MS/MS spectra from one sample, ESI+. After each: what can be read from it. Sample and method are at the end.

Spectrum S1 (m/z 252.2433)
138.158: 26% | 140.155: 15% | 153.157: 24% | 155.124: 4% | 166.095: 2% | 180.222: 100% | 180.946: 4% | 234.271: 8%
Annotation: Ion formula C15H30N3+; adduct and structure open. This scan alone may not settle the call. Some main peaks are unassigned, so the spectrum may be mixed. Elutes at 11.6 min.

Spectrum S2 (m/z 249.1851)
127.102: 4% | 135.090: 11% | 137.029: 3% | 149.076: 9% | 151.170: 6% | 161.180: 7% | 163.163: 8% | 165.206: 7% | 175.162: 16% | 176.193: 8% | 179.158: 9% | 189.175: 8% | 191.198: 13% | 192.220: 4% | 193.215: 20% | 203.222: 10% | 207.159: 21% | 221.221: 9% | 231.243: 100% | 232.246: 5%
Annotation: Ion formula C16H25O2+; adduct and structure open. This scan alone may not settle the call. Some main peaks are unassigned, so the spectrum may be mixed. Elutes at 11.7 min.

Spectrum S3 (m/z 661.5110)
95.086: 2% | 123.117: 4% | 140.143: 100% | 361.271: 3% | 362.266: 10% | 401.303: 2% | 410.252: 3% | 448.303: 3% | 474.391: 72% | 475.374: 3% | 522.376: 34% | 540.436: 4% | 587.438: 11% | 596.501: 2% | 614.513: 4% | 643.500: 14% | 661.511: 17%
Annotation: Reads as inorganic or metal-containing ion. This scan alone may not settle the call. Confidence 0.77. Elutes at 11.8 min.

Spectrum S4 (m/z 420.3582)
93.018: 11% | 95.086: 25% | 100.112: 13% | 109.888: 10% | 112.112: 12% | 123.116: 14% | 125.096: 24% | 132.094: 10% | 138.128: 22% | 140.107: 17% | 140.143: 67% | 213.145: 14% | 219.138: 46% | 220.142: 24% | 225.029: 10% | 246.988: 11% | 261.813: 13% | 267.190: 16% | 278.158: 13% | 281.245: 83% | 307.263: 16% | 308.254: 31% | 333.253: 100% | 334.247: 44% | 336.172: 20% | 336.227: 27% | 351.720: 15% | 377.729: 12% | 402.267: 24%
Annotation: Low-mass fragments fit 140.143 C9H18N+, 138.128 C9H16N+, 123.116 C9H15+, 112.112 C7H14N+, 100.112 C6H14N+, 95.086 C7H11+. Tentative formulas, best first: C25H46N3O2+, score 0.10. Elutes at 11.9 min.

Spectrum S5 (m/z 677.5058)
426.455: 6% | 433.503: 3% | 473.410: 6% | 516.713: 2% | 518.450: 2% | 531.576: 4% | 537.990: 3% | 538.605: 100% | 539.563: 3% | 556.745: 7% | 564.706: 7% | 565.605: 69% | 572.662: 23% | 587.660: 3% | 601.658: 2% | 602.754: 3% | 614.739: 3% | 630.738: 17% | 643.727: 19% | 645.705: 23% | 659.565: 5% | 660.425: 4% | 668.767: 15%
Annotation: Best ion formula, uncertain: C37H74O8P+. This scan alone may not settle the call. Some main peaks are unassigned, so the spectrum may be mixed. Elutes at 12.0 min.

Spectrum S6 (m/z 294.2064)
95.086: 4% | 99.081: 4% | 119.086: 3% | 123.117: 3% | 127.051: 3% | 134.148: 3% | 140.143: 4% | 146.072: 3% | 150.060: 3% | 161.095: 16% [C11H13O+] | 165.055: 3% | 167.071: 3% | 189.941: 3% | 203.106: 36% | 212.957: 3% | 221.117: 100% [C13H17O3+ (loss of C4H11N)] | 229.908: 3% | 276.231: 12% | 277.215: 8% | 287.335: 2% | 294.209: 39% [C17H28NO3+ (precursor)]
Annotation: C17H28NO3+; most likely C17H24O3 as [M+NH4]+. No structure assigned. Confidence 0.79. Elutes at 12.0 min.

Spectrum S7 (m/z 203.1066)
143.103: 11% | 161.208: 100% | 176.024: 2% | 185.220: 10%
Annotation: Ion formula C13H15O2+; adduct and structure open. This scan alone may not settle the call. Some main peaks are unassigned, so the spectrum may be mixed. Elutes at 12.1 min.

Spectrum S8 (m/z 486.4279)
100.112: 1% | 102.091: 1% | 109.101: 1% | 116.107: 1% | 123.080: 1% | 123.117: 1% | 133.085: 1% | 140.143: 32% [C9H18N+] | 235.166: 1% | 300.777: 1% | 347.291: 9% [C19H35N6+] | 373.308: 5% [C21H37N6+] | 374.303: 13% [C20H36N7+] | 486.427: 100% [C28H52N7+ (precursor)]
Annotation: Best ion formula, uncertain: C28H52N7+. Confidence 0.50. Elutes at 12.1 min.
Structure candidates for C28H51N7 [M+H]+, most likely first: CCCCCCCCN(c1nc(N2CCCC2)nc(N2CCCC2)n1)C1CC(C)(C)NC(C)(C)C1: 0.18; other: 0.82

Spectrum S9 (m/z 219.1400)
95.086: 1% | 96.089: 1% | 97.065: 4% [C6H9O+] | 121.028: 2% [C7H5O2+ (loss of C7H14)] | 121.101: 1% | 135.080: 3% [C9H11O+ (loss of C5H8O)] | 135.117: 1% | 145.065: 2% [C10H9O+ (loss of C4H10O)] | 147.080: 1% [C10H11O+ (loss of C4H8O)] | 149.060: 27% [C9H9O2+ (loss of C5H10)] | 149.096: 1% | 149.133: 1% | 159.080: 1% | 162.127: 1% | 163.075: 1% | 163.148: 1% | 173.096: 6% [C12H13O+ (loss of C2H6O)] | 175.112: 1% | 177.091: 2% [C11H13O2+ (loss of C3H6)] | 177.127: 1% | 191.070: 1% | 191.107: 2% [C12H15O2+ (loss of C2H4)] | 201.091: 1% | 201.127: 13% [C14H17O+ (loss of H2O)] | 201.162: 1% | 219.138: 100% [C14H19O2+ (precursor)]
Annotation: C14H19O2+; most likely C14H18O2 as [M+H]+. No structure assigned. Confidence 0.75. Elutes at 12.1 min.

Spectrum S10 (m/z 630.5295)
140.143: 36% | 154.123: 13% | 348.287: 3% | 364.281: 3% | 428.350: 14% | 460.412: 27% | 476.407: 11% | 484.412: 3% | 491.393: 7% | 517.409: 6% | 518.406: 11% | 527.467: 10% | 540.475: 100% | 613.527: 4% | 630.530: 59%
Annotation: Reads as inorganic or metal-containing ion. This scan alone may not settle the call. Confidence 0.78. Elutes at 12.1 min.

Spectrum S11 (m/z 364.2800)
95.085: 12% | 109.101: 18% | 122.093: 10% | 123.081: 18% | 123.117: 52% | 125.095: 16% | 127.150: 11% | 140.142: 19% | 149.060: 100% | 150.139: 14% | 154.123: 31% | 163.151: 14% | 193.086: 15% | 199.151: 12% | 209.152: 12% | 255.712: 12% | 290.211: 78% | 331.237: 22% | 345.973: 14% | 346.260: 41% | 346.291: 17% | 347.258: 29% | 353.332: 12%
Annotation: Low-mass fragments fit 140.142 C9H18N+, 123.117 C9H15+, 109.101 C8H13+, 95.085 C7H11+. Elutes at 12.2 min.

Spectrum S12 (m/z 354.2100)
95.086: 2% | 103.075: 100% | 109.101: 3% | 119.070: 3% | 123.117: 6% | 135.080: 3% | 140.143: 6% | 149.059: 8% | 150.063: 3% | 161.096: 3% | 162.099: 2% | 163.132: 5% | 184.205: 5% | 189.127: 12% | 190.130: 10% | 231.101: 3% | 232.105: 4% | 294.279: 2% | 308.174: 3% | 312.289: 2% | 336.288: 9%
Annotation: Low-mass fragments fit 140.143 C9H18N+, 123.117 C9H15+. Tentative formulas, best first: C15H32NO8+, score 0.12. Elutes at 12.2 min.

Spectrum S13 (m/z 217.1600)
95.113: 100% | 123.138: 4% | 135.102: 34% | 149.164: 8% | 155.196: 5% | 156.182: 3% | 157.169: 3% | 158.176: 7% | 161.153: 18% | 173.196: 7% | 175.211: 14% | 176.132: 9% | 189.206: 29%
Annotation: Best ion formula, uncertain: C15H21O+. This scan alone may not settle the call. Some main peaks are unassigned, so the spectrum may be mixed. Elutes at 12.3 min.

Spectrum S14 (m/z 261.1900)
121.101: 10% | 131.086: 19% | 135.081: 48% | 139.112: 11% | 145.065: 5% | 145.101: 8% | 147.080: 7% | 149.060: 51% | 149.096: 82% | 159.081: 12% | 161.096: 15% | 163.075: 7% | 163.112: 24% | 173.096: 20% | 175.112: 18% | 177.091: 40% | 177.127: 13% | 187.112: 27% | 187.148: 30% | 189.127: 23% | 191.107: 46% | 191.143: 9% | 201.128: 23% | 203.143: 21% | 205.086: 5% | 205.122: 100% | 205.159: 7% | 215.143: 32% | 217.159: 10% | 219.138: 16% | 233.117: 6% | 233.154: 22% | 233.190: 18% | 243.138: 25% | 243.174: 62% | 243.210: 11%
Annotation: No annotation. Elutes at 12.4 min.

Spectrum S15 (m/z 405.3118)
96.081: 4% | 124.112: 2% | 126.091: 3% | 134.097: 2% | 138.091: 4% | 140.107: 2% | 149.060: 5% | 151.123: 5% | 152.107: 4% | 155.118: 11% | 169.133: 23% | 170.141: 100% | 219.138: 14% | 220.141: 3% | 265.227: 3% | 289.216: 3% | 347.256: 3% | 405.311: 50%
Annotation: Tentative formulas, best first: C24H41N2O3+, score 0.78. Top candidate: [M+H]+ of C24H40N2O3. If C24H41N2O3+: main product ions: 219.138 C14H19O2+, 169.133 C9H17N2O+, 155.118 C8H15N2O+, 152.107 C9H14NO+, 151.123 C9H15N2+, 149.060 C9H9O2+, 96.081 C6H10N+. Elutes at 12.4 min.

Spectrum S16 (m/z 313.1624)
99.092: 10% | 113.057: 90% [C4H10NaO2+] | 123.117: 3% | 135.080: 3% | 140.143: 3% | 149.060: 24% [C9H9O2+] | 155.154: 3% | 157.048: 2% | 201.037: 100% [C6H10NaO6+] | 213.110: 57% [C9H18NaO4+] | 225.221: 3% | 229.123: 5% | 257.100: 83% [C10H18NaO6+ (loss of C4H8)] | 277.216: 10% | 313.158: 19%
Annotation: C14H26NaO6+; most likely C14H26O6 as [M+Na]+. No structure assigned. Confidence 0.74. Elutes at 12.5 min.
Structure candidates for C14H26O6 [M+Na]+, most likely first: CC(C)(C)OC(=O)OCCCCOC(=O)OC(C)(C)C (in silico): 0.14; other: 0.86

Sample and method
Sample origin: Homo sapiens
Acquired on: LTQ Orbitrap Velos
Study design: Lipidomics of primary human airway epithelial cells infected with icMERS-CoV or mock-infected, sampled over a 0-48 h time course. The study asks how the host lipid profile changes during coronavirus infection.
Run details: method: lipidomics LC-MS/MS positive mode, HSS T3 column, LTQ Orbitrap Velos; treatment: mock infection; material: primary human airway epithelial cells; time: 12 h
Study: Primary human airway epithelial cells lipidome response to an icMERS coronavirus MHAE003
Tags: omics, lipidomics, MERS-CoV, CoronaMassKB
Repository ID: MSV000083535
